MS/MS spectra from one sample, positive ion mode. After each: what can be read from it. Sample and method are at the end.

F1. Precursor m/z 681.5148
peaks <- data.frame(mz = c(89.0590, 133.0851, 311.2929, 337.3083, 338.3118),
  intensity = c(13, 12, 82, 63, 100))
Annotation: Best ion formula, uncertain: C36H73O11+. Likely class: Fatty Acyls. Estimated probability 0.80. RT = 11.2 min.
Peak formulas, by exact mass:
337.3083 = C22H41O2+
311.2929 = C20H39O2+
89.0590 = C4H9O2+

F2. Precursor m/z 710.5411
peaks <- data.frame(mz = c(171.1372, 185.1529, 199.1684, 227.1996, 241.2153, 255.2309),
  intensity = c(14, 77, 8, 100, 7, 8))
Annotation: Ranked ion formulas (unconfirmed): C37H76NO11+ 0.68. If right, neutral C37H72O11, [M+NH4]+. Under C37H76NO11+: fragments: 255.2309 C16H31O2+, 241.2153 C15H29O2+, 227.1996 C14H27O2+, 199.1684 C12H23O2+, 185.1529 C11H21O2+, 171.1372 C10H19O2+. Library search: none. RT = 11.3 min

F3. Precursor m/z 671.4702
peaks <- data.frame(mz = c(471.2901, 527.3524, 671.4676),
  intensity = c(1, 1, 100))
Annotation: C35H68NaO10+; most likely C35H68O10 as [M+Na]+. No structure assigned. Estimated probability 0.74. RT = 11.3 min.
Peak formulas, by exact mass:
671.4676 = C35H68NaO10+ (precursor)
527.3524 = C27H52NaO8+
471.2901 = C23H44NaO8+

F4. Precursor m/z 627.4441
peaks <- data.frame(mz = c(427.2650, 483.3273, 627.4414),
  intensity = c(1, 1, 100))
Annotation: Tentatively CCCCCCCCCCCC(=O)OCCOCCOCCOCCOCCOCCOC(=O)CCCCCCCC or a related isomer (C33H64O9, [M+Na]+). Likely class: Fatty Acyls. This ion alone may not settle the call. Estimated probability 0.51. RT = 11.3 min.
Peak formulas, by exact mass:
627.4414 = C33H64NaO9+ (precursor)
483.3273 = C25H48NaO7+
427.2650 = C21H40NaO7+

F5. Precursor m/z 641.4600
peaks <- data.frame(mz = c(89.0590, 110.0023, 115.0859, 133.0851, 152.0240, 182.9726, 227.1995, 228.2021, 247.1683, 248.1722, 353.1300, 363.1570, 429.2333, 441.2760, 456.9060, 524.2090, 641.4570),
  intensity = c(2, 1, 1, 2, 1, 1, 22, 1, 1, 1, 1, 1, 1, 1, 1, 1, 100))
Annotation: C34H66NaO9+; most likely C34H66O9 as [M+Na]+. No structure assigned. A better scan would help confirm this. Estimated probability 0.73. RT = 11.3 min.
Peak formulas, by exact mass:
641.4570 = C34H66NaO9+ (precursor)
247.1683 = C16H23O2+
227.1995 = C14H27O2+
Ranked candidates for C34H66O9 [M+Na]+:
CCCCCCCCCCCC(=O)OCCOCCOCCOCCOCCOCCOC(=O)CCCCCCCCC (0.31)
other (0.69)

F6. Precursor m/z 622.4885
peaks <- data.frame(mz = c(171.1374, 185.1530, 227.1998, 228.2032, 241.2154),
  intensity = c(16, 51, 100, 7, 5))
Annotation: Tentatively CCCCCCCCCCCC(=O)OCCOCCOCCOCCOCCOCCOC(=O)CCCCCCCC or a related isomer (C33H64O9, [M+NH4]+). Likely class: Fatty Acyls. Estimated probability 0.52. RT = 11.3 min.
Peak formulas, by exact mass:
241.2154 = C15H29O2+
227.1998 = C14H27O2+
185.1530 = C11H21O2+
171.1374 = C10H19O2+
Ranked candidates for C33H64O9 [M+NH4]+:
CCCCCCCCCCCC(=O)OCCOCCOCCOCCOCCOCCOC(=O)CCCCCCCC (0.36)
other (0.64)

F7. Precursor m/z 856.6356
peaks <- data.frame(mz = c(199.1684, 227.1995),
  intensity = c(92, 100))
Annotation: [M+NH4]+ of C44H86O14; probably CCCCCCCCCCCC(=O)OCCOCCOCCOCCOCCOCCOCCOCCOCCOCCOCCOC(=O)CCCCCCCCC or a near isomer. Estimated probability 0.76. RT = 11.3 min.
Peak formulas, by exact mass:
227.1995 = C14H27O2+
199.1684 = C12H23O2+
Ranked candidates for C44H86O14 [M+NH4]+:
CCCCCCCCCCCC(=O)OCCOCCOCCOCCOCCOCCOCCOCCOCCOCCOCCOC(=O)CCCCCCCCC (0.76)
other (0.24)

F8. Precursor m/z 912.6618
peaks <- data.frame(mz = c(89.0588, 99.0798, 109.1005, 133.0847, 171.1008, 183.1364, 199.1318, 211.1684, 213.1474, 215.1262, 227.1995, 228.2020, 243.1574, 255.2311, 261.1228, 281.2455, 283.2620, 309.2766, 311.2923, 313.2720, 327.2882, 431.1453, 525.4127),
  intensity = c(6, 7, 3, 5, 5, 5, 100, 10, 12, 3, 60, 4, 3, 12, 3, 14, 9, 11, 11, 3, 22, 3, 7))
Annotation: Fragments with one fitting formula: 99.0798 C6H11O+, 89.0588 C4H9O2+. No confident formula. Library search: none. RT = 11.4 min

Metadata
Source given for the study: environmental samples
Instrument: LTQ Orbitrap Elite
Material: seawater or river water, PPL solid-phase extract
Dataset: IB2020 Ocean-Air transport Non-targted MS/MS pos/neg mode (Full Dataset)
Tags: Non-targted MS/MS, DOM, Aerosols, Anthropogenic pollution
